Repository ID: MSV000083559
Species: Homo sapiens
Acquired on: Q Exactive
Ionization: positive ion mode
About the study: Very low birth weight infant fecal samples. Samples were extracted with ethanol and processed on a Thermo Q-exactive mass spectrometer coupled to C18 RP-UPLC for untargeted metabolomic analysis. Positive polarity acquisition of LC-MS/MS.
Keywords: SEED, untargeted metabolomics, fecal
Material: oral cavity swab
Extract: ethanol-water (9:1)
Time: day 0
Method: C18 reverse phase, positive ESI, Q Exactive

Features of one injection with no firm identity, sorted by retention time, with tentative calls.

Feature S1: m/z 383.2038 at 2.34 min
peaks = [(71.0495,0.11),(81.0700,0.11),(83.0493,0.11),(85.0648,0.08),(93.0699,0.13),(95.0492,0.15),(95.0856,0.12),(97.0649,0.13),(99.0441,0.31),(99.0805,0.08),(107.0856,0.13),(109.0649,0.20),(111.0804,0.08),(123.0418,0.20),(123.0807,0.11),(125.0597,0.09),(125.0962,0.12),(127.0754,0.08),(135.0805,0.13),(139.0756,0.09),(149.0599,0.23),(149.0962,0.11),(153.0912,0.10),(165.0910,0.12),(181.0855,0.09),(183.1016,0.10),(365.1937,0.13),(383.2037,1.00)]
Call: Best ion formula, uncertain: C20H31O7+. This scan alone may not settle the call.
Peaks:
383.2037 precursor
365.1937 C20H29O6+ loss of H2O
183.1016 C10H15O3+
181.0855 C10H13O3+
165.0910 C10H13O2+
153.0912 C9H13O2+
149.0962 C10H13O+
149.0599 C9H9O2+
139.0756 C8H11O2+
127.0754 C7H11O2+
125.0597 C7H9O2+
111.0804 C7H11O+
109.0649 C7H9O+
107.0856 C8H11+
99.0805 C6H11O+
99.0441 C5H7O2+
97.0649 C6H9O+
95.0856 C7H11+
95.0492 C6H7O+
93.0699 C7H9+
85.0648 C5H9O+
83.0493 C5H7O+
81.0700 C6H9+
71.0495 C4H7O+

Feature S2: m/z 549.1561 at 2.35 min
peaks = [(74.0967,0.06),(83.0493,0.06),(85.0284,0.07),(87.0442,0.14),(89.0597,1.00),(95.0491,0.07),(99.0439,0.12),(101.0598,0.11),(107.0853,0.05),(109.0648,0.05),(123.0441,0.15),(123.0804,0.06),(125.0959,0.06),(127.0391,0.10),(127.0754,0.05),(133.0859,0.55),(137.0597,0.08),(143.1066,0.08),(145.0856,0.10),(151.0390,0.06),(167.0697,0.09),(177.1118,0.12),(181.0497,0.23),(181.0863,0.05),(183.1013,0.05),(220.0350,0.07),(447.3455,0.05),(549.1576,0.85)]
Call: C24H30NaO13+; most likely C24H30O13 as [M+Na]+. No structure assigned.
Peaks:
549.1576 precursor
183.1013 C10H15O3+
181.0863 C10H13O3+
181.0497 C9H9O4+
177.1118 C8H17O4+
167.0697 C9H11O3+
151.0390 C8H7O3+
145.0856 C7H13O3+
143.1066 C8H15O2+
137.0597 C8H9O2+
133.0859 C6H13O3+
127.0754 C7H11O2+
127.0391 C6H7O3+
123.0441 C7H7O2+
109.0648 C7H9O+
107.0853 C8H11+
101.0598 C5H9O2+
99.0439 C5H7O2+
95.0491 C6H7O+
89.0597 C4H9O2+
87.0442 C4H7O2+
85.0284 C4H5O2+
83.0493 C5H7O+

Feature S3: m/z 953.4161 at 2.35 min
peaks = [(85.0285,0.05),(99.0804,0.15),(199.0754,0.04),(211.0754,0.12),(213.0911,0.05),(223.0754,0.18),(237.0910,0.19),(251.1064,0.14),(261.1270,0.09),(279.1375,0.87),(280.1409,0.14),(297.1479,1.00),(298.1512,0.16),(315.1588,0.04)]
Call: Best ion formula, uncertain: C50H65O18+.
Chance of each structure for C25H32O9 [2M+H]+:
OCC1OC(OC2CCc3ccc(O)c(c3)-c3cc(ccc3O)CCC(O)C2)C(O)C(O)C1O, p=0.24
not listed, p=0.76
Peaks:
315.1588 C19H23O4+
297.1479 C19H21O3+
279.1375 C19H19O2+
261.1270 C19H17O+
251.1064 C17H15O2+
237.0910 C16H13O2+
223.0754 C15H11O2+
213.0911 C14H13O2+
211.0754 C14H11O2+
199.0754 C13H11O2+
99.0804 C6H11O+
85.0285 C4H5O2+

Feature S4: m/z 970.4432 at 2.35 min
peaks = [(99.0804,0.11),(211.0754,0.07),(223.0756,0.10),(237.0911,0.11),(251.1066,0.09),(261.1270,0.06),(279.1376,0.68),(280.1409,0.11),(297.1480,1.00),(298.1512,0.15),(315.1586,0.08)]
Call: Best ion formula, uncertain: C50H68NO18+. Another ion of the same compound would help confirm this.
Peaks:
315.1586 C19H23O4+
297.1480 C19H21O3+
279.1376 C19H19O2+
261.1270 C19H17O+
251.1066 C17H15O2+
237.0911 C16H13O2+
223.0756 C15H11O2+
211.0754 C14H11O2+
99.0804 C6H11O+

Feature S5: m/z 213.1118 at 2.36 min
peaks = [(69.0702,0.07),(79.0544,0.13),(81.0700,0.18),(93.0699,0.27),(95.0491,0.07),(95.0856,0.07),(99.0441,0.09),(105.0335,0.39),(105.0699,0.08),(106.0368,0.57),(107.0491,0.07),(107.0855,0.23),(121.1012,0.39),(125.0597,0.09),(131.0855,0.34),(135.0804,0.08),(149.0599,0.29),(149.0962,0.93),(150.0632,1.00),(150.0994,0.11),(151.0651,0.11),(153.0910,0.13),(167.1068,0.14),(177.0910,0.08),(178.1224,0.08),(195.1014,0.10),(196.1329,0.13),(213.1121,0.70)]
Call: C11H17O4+; most likely C11H16O4 as [M+H]+. No structure assigned.
Peaks:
213.1121 precursor
195.1014 C11H15O3+ loss of H2O
177.0910 C11H13O2+ loss of 2 H2O
167.1068 C10H15O2+ loss of CH2O2
153.0910 C9H13O2+ loss of C2H4O2
149.0962 C10H13O+ loss of CH2O2 + H2O
149.0599 C9H9O2+ loss of C2H8O2
131.0855 C10H11+ loss of CH6O4
125.0597 C7H9O2+ loss of C4H8O2
107.0855 C8H11+ loss of C3H6O4
107.0491 C7H7O+ loss of C4H10O3
105.0699 C8H9+ loss of C3H8O4
105.0335 C7H5O+ loss of C4H12O3
99.0441 C5H7O2+ loss of C6H10O2
95.0856 C7H11+ loss of C4H6O4
95.0491 C6H7O+ loss of C5H10O3
93.0699 C7H9+ loss of C4H8O4
81.0700 C6H9+ loss of C5H8O4
79.0544 C6H7+ loss of C5H10O4
69.0702 C5H9+ loss of C6H8O4

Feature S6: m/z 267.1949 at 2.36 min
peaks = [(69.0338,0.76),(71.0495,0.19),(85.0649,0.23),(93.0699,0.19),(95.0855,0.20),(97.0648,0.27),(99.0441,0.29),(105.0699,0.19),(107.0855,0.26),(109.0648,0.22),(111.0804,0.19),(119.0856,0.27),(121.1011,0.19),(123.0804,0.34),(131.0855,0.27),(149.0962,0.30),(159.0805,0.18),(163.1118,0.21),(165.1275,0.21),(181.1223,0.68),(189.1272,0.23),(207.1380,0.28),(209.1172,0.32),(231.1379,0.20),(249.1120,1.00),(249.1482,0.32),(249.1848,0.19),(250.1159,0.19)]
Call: The ion is C16H27O3+.
Peaks:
249.1848 C16H25O2+ loss of H2O
209.1172 C12H17O3+ loss of C4H10
207.1380 C13H19O2+ loss of C3H8O
189.1272 C13H17O+ loss of C3H10O2
181.1223 C11H17O2+ loss of C5H10O
165.1275 C11H17O+ loss of C5H10O2
163.1118 C11H15O+ loss of C5H12O2
149.0962 C10H13O+ loss of C6H14O2
131.0855 C10H11+ loss of C6H16O3
119.0856 C9H11+ loss of C7H16O3
111.0804 C7H11O+ loss of C9H16O2
109.0648 C7H9O+ loss of C9H18O2
107.0855 C8H11+ loss of C8H16O3
105.0699 C8H9+ loss of C8H18O3
99.0441 C5H7O2+ loss of C11H20O
97.0648 C6H9O+ loss of C10H18O2
95.0855 C7H11+ loss of C9H16O3
93.0699 C7H9+ loss of C9H18O3
85.0649 C5H9O+ loss of C11H18O2
71.0495 C4H7O+ loss of C12H20O2
69.0338 C4H5O+ loss of C12H22O2

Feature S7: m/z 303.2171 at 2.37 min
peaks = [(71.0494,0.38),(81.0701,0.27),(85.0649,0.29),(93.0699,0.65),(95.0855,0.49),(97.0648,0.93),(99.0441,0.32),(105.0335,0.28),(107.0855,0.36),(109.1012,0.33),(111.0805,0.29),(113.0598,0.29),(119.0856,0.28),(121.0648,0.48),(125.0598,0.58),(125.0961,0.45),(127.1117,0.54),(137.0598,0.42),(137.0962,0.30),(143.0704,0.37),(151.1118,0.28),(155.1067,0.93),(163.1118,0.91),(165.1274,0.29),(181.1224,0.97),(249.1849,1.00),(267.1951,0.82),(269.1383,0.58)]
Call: C16H31O5+; most likely C16H30O5 as [M+H]+. No structure assigned. This scan alone may not settle the call.
Peaks:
267.1951 C16H27O3+ loss of 2 H2O
249.1849 C16H25O2+ loss of 3 H2O
165.1274 C11H17O+ loss of C5H14O4
163.1118 C11H15O+ loss of C5H16O4
155.1067 C9H15O2+ loss of C7H16O3
151.1118 C10H15O+ loss of C6H16O4
143.0704 C7H11O3+ loss of C9H20O2
137.0962 C9H13O+ loss of C7H18O4
137.0598 C8H9O2+ loss of C8H22O3
127.1117 C8H15O+ loss of C8H16O4
125.0598 C7H9O2+ loss of C9H22O3
121.0648 C8H9O+ loss of C8H22O4
119.0856 C9H11+ loss of C7H20O5
113.0598 C6H9O2+ loss of C10H22O3
111.0805 C7H11O+ loss of C9H20O4
109.1012 C8H13+ loss of C8H18O5
107.0855 C8H11+ loss of C8H20O5
105.0335 C7H5O+ loss of C9H26O4
99.0441 C5H7O2+
97.0648 C6H9O+
95.0855 C7H11+
93.0699 C7H9+
85.0649 C5H9O+
81.0701 C6H9+
71.0494 C4H7O+

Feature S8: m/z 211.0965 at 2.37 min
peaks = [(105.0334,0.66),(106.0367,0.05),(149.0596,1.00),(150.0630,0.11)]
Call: [M+H]+ of C11H14O4; a weak lead is 2-(2-Hydroxyethoxy)ethyl benzoate, O=C(OCCOCCO)c1ccccc1 or something close to it. Likely class: Benzene and substituted derivatives.
Chance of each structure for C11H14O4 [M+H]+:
2-(2-Hydroxyethoxy)ethyl benzoate, O=C(OCCOCCO)c1ccccc1, p=0.44
not listed, p=0.56
Peaks:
149.0596 C9H9O2+ loss of C2H6O2
105.0334 C7H5O+ loss of C4H10O3

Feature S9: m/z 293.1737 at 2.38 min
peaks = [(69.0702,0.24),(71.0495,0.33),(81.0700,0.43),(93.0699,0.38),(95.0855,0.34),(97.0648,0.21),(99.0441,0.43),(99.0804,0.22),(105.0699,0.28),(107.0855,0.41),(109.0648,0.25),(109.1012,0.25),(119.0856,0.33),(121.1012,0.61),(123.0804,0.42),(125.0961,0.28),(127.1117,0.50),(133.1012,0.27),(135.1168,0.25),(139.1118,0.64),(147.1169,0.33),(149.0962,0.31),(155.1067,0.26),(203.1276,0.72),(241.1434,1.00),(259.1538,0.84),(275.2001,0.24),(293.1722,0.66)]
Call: Precursor loses C6H10O4 to 147.1169. By mass alone: 147.1169 C11H15+, 135.1168 C10H15+, 133.1012 C10H13+, 119.0856 C9H11+, 109.1012 C8H13+, 107.0855 C8H11+, 105.0699 C8H9+, 95.0855 C7H11+, 93.0699 C7H9+, 81.0700 C6H9+, 69.0702 C5H9+.

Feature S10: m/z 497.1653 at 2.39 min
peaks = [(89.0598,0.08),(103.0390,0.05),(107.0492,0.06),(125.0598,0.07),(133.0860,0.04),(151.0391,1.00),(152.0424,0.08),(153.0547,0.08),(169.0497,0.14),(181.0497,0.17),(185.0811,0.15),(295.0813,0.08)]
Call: [M+H]+ of C23H28O12; a weak lead is COc1cc(C(=O)OCC2OC(Oc3cc(OC)c(OC)c(OC)c3)C(O)C(O)C2O)ccc1O or something close to it. Likely class: Tannins.
Chance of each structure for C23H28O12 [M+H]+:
COc1cc(C(=O)OCC2OC(Oc3cc(OC)c(OC)c(OC)c3)C(O)C(O)C2O)ccc1O, p=0.50
not listed, p=0.50
Peaks:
295.0813 C14H15O7+
185.0811 C9H13O4+
181.0497 C9H9O4+
169.0497 C8H9O4+
153.0547 C8H9O3+
151.0391 C8H7O3+
133.0860 C6H13O3+
125.0598 C7H9O2+
107.0492 C7H7O+
103.0390 C4H7O3+
89.0598 C4H9O2+

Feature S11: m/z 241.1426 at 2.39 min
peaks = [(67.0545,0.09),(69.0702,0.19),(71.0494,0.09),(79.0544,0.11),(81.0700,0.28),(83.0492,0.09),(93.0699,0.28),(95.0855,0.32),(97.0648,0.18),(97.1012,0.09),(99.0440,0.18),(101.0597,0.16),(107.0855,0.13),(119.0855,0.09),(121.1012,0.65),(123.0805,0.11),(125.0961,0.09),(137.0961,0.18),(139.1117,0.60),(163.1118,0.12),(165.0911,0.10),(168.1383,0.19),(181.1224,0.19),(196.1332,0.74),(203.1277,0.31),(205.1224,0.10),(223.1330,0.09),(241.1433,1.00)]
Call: Best ion formula, uncertain: C13H21O4+.
Chance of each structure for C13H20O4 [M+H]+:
bis(prop-2-enyl) heptanedioate, C=CCOC(=O)CCCCCC(=O)OCC=C, p=0.04
C#CCOC(=O)CCCCCCCCC(=O)O (in silico), p=0.03
9-acetyloxynona-2,7-dienyl acetate, CC(=O)OCC=CCCCC=CCOC(C)=O, p=0.03
not listed, p=0.90
Peaks:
241.1433 precursor
223.1330 C13H19O3+ loss of H2O
205.1224 C13H17O2+ loss of 2 H2O
203.1277 C10H19O4+ loss of C3H2
181.1224 C11H17O2+ loss of C2H4O2
165.0911 C10H13O2+ loss of C3H8O2
163.1118 C11H15O+ loss of C2H6O3
139.1117 C9H15O+ loss of C4H6O3
137.0961 C9H13O+ loss of C4H8O3
119.0855 C9H11+ loss of C4H10O4
107.0855 C8H11+ loss of C5H10O4
101.0597 C5H9O2+ loss of C8H12O2
99.0440 C5H7O2+ loss of C8H14O2
97.1012 C7H13+ loss of C6H8O4
97.0648 C6H9O+ loss of C7H12O3
95.0855 C7H11+ loss of C6H10O4
93.0699 C7H9+ loss of C6H12O4
83.0492 C5H7O+ loss of C8H14O3
81.0700 C6H9+ loss of C7H12O4
79.0544 C6H7+ loss of C7H14O4
71.0494 C4H7O+ loss of C9H14O3
69.0702 C5H9+ loss of C8H12O4
67.0545 C5H7+ loss of C8H14O4

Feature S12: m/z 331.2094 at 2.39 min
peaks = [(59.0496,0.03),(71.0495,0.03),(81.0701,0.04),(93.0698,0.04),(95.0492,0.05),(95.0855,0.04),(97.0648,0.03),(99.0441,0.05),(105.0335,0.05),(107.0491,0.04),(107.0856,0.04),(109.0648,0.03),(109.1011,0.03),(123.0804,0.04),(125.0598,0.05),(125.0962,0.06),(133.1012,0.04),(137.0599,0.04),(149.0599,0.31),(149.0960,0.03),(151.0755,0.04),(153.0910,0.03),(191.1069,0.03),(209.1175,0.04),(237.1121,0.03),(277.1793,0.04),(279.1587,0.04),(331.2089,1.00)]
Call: C15H32NaO6+; most likely C15H32O6 as [M+Na]+. No structure assigned. Likely class: Organooxygen compounds. Another ion of the same compound would help confirm this.
Peaks:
331.2089 precursor
153.0910 C9H13O2+ loss of C6H19NaO4
151.0755 C9H11O2+ loss of C6H21NaO4
149.0960 C10H13O+ loss of C5H19NaO5
137.0599 C8H9O2+ loss of C7H23NaO4
133.1012 C10H13+ loss of C5H19NaO6
125.0598 C7H9O2+
109.1011 C8H13+
109.0648 C7H9O+
107.0856 C8H11+
107.0491 C7H7O+
105.0335 C7H5O+
99.0441 C5H7O2+
97.0648 C6H9O+
95.0855 C7H11+
95.0492 C6H7O+
93.0698 C7H9+
81.0701 C6H9+
71.0495 C4H7O+
59.0496 C3H7O+

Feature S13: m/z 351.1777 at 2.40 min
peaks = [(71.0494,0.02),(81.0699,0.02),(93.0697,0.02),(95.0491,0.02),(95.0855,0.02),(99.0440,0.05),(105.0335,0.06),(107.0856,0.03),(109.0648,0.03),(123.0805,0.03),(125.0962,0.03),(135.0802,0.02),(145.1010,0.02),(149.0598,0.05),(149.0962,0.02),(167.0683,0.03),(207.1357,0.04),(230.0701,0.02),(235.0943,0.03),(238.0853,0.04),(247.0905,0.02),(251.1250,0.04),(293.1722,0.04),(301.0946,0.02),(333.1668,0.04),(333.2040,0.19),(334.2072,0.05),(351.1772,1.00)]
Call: C17H28NaO6+; most likely C17H28O6 as [M+Na]+. No structure assigned.
Peaks:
351.1772 precursor
333.1668 C17H26NaO5+ loss of H2O
293.1722 C15H26NaO4+ loss of C2H2O2
251.1250 C12H20NaO4+ loss of C5H8O2
235.0943 C11H16NaO4+ loss of C6H12O2
207.1357 C11H20NaO2+ loss of C6H8O4
167.0683 C7H12NaO3+ loss of C10H16O3
149.0962 C10H13O+
149.0598 C9H9O2+
145.1010 C11H13+
109.0648 C7H9O+
107.0856 C8H11+
105.0335 C7H5O+
99.0440 C5H7O2+
95.0855 C7H11+
95.0491 C6H7O+
93.0697 C7H9+
81.0699 C6H9+
71.0494 C4H7O+

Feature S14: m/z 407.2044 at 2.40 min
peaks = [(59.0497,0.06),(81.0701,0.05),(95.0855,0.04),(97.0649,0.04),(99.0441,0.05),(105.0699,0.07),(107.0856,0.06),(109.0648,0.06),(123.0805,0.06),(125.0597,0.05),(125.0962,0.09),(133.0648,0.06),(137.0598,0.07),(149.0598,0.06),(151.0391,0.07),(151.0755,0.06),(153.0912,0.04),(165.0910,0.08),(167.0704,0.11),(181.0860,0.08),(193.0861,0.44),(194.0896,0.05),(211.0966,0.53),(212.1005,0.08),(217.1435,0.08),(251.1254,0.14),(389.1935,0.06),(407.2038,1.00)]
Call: C20H32NaO7+; most likely C20H32O7 as [M+Na]+. No structure assigned. This scan alone may not settle the call.
Peaks:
407.2038 precursor
389.1935 C20H30NaO6+ loss of H2O
251.1254 C12H20NaO4+ loss of C8H12O3
217.1435 C11H21O4+ loss of C9H11NaO3
211.0966 C11H15O4+ loss of C9H17NaO3
193.0861 C11H13O3+
181.0860 C10H13O3+
167.0704 C9H11O3+
165.0910 C10H13O2+
153.0912 C9H13O2+
151.0755 C9H11O2+
151.0391 C8H7O3+
149.0598 C9H9O2+
137.0598 C8H9O2+
133.0648 C9H9O+
125.0597 C7H9O2+
109.0648 C7H9O+
107.0856 C8H11+
105.0699 C8H9+
99.0441 C5H7O2+
97.0649 C6H9O+
95.0855 C7H11+
81.0701 C6H9+
59.0497 C3H7O+

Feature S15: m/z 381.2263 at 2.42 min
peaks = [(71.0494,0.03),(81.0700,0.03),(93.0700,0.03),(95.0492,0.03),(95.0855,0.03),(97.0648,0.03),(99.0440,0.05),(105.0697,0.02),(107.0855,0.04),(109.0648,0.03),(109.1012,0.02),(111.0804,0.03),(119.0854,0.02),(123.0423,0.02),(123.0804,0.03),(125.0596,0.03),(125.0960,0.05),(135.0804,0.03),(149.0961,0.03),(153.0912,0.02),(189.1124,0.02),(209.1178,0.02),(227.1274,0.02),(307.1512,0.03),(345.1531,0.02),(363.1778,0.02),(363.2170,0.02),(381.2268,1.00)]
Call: Best ion formula, uncertain: C21H33O6+.
Peaks:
381.2268 precursor
363.2170 C21H31O5+ loss of H2O
227.1274 C12H19O4+ loss of C9H14O2
209.1178 C12H17O3+ loss of C9H16O3
189.1124 C9H17O4+ loss of C12H16O2
153.0912 C9H13O2+
149.0961 C10H13O+
125.0596 C7H9O2+
119.0854 C9H11+
111.0804 C7H11O+
109.1012 C8H13+
109.0648 C7H9O+
107.0855 C8H11+
105.0697 C8H9+
99.0440 C5H7O2+
97.0648 C6H9O+
95.0855 C7H11+
95.0492 C6H7O+
93.0700 C7H9+
81.0700 C6H9+
71.0494 C4H7O+
